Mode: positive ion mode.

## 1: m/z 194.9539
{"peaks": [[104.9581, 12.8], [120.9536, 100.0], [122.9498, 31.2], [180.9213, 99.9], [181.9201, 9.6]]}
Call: Reads as inorganic or metal-containing ion. Elutes at 21 s.

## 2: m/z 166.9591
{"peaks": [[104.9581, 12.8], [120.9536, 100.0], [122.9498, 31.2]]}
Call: Reads as inorganic or metal-containing ion. Elutes at 21 s.

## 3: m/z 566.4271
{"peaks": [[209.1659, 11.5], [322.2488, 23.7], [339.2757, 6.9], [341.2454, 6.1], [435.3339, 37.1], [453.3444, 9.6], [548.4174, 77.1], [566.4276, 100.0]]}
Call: Tentatively O=C1CCCCCNC(=O)CCCCCNC(=O)CCCCCNC(=O)CCCCCNC(=O)CCCCCN1 (C30H55N5O5, [M+H]+). Class: Lactams. Elutes at 205 s.
Structure candidates for C30H55N5O5 [M+H]+, most likely first: O=C1CCCCCNC(=O)CCCCCNC(=O)CCCCCNC(=O)CCCCCNC(=O)CCCCCN1, p=0.65; something else, p=0.35
Peak formulas, by exact mass: 566.4276 precursor; 548.4174 C30H54N5O4+; 453.3444 C24H45N4O4+; 435.3339 C24H43N4O3+; 341.2454 C18H33N2O4+; 339.2757 C18H35N4O2+; 322.2488 C18H32N3O2+; 209.1659 C12H21N2O+

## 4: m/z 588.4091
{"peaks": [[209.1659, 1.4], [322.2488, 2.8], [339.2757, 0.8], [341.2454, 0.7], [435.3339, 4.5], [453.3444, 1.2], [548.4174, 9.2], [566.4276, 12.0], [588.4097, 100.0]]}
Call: Tentative composition C30H55N5NaO5+. Another ion of the same compound would help confirm this. Elutes at 205 s.
Peak formulas, by exact mass: 588.4097 precursor; 209.1659 C12H21N2O+

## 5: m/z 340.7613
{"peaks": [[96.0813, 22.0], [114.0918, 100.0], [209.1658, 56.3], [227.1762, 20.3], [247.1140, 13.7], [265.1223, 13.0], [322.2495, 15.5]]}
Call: Fragments with one fitting formula: 114.0918 C6H12NO+, 96.0813 C6H10N+. No confident formula. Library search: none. Elutes at 213 s.

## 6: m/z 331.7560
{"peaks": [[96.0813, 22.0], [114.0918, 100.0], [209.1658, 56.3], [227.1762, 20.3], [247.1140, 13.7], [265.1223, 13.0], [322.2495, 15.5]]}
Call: Fragments with one fitting formula: 114.0918 C6H12NO+, 96.0813 C6H10N+. No confident formula. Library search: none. Elutes at 213 s.

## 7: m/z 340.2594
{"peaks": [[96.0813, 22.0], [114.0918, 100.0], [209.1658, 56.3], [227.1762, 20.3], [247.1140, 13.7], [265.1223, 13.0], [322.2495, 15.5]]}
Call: Tentatively O=C1CCCCCNC(=O)CCCCCNC(=O)CCCCCN1 (C18H33N3O3, [M+H]+). Elutes at 213 s.
Structure candidates, most likely first: O=C1CCCCCNC(=O)CCCCCNC(=O)CCCCCN1 as [M+H]+, p=0.68; 6-[6-(6-aminohexanoylamino)hexanoylamino]hexanoic acid, NCCCCCC(=O)NCCCCCC(=O)NCCCCCC(=O)O as [M+H-H2O]+, p=0.05; something else, p=0.27
Peak formulas, by exact mass: 322.2495 C18H32N3O2+; 227.1762 C12H23N2O2+; 209.1658 C12H21N2O+; 114.0918 C6H12NO+; 96.0813 C6H10N+

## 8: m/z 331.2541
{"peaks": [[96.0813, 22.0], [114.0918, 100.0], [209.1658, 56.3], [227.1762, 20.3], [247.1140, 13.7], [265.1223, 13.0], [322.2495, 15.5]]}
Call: Fragments with one fitting formula: 114.0918 C6H12NO+, 96.0813 C6H10N+. No confident formula. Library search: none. Elutes at 213 s.

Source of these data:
Source: Bacillus
Instrument: Waters Vion IMS QTof
Run details: material: fermentation broth supernatant; strain: Bacillus phylogenetic group B1; extract: ethyl acetate; chromatography: Reversed phase; ACQUITY UPLC BEH C18 (50 x 2.1mm,1.7um)
Data set: Metabolomics and Molecular Networking-Guided Screening of Bacillus-Derived Bioactive Compounds Against a Highly Lethal Vibrio Species
